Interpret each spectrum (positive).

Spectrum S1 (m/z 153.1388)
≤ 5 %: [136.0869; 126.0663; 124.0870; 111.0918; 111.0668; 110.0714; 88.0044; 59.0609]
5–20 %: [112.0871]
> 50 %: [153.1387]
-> Best ion formula, uncertain: C9H17N2+. This scan alone may not settle the call. Observed at 7.5 min.

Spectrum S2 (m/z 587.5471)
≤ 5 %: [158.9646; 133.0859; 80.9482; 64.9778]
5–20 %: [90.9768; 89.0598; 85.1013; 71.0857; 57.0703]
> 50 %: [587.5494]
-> Likely inorganic or metal-containing ion. This scan alone may not settle the call. Observed at 7.5 min.

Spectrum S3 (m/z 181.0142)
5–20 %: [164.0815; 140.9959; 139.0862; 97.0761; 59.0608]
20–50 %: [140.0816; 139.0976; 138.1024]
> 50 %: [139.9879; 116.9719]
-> Likely nickel adduct ion: NiC6H9N3+. Observed at 7.5 min.

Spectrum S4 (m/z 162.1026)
≤ 5 %: [140.0816; 136.0869 [C7H10N3+ (loss of C2H2)]; 135.0915 [C8H11N2+ (loss of HCN)]; 123.0793 [C6H9N3+•]; 122.0843 [C7H10N2+•]; 121.0759 [C7H9N2+ (loss of C2H3N)]]
5–20 %: [122.0715 [C6H8N3+ (loss of C3H4)]; 105.0336; 90.9767]
> 50 %: [162.1025 [precursor]]
-> Composition C9H12N3+; not identified further. Observed at 7.5 min.

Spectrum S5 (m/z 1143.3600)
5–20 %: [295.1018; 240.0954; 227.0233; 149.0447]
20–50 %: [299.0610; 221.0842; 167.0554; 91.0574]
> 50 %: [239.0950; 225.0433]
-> Likely siloxane background ion. Observed at 7.5 min.

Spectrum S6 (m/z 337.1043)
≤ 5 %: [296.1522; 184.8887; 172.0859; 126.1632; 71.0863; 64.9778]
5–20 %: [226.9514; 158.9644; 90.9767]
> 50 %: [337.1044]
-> Composition C18H18NaO5+; not identified further. Another ion of the same compound would help confirm this. Observed at 7.5 min.

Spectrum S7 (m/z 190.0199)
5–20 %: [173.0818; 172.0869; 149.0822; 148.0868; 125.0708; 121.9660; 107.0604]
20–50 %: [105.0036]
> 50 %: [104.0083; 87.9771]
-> No formula scored well. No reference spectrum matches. Observed at 7.6 min.

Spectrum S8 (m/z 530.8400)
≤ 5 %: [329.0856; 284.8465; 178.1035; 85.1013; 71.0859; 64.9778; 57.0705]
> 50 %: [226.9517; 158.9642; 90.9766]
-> Likely salt cluster ion: C5H9O12Cl2Na7K+. Observed at 7.6 min.

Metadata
Instrument: Q Exactive
Study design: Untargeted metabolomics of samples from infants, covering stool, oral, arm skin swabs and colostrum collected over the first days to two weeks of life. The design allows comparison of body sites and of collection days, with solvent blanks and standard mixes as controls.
Extract: ethanol-water (9:1)
Run type: medium control
Method: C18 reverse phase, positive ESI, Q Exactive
